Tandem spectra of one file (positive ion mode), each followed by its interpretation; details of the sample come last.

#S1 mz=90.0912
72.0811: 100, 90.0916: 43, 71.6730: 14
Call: [M+H]+ of C4H11NO, probably Dimethylethanolamine, CN(C)CCO. Likely class: Organonitrogen compounds. A better scan would help confirm this. (p = 0.72) The spectrum may be mixed. RT 31.2 min. CE 53.
Possible structures for C4H11NO [M+H]+ (probability): Dimethylethanolamine, CN(C)CCO, p=72%; none of these, p=28%
Fragment ions: m/z 90.0916 C4H12NO+ precursor; m/z 72.0811 C4H10N+ (loss of H2O)

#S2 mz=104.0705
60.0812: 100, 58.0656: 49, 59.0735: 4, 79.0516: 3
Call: C4H10NO2+; most likely C4H9NO2 as [M+H]+. No structure assigned. (p = 0.74) The spectrum may be mixed. RT 31.2 min. CE 53.
Fragment ions: m/z 60.0812 C3H10N+ (loss of CO2); m/z 58.0656 C3H8N+ (loss of CH2O2)

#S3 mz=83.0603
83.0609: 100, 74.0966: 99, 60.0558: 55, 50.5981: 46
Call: Composition C4H7N2+; not identified further. A better scan would help confirm this. Some main peaks are unassigned, so the spectrum may be mixed. RT 31.2 min. CE 53.

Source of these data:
Organism: Rattus norvegicus
Acquired on: Thermo Q Exactive Orbitrap
Treatment: vehicle (saline)
Time: 3 weeks treatment
Health: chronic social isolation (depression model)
Material: serum
Sample: chromatography: HILIC; SeQuant ZIC-HILIC (150 x 2.1mm,5um); group: Chronic social isolation
Study: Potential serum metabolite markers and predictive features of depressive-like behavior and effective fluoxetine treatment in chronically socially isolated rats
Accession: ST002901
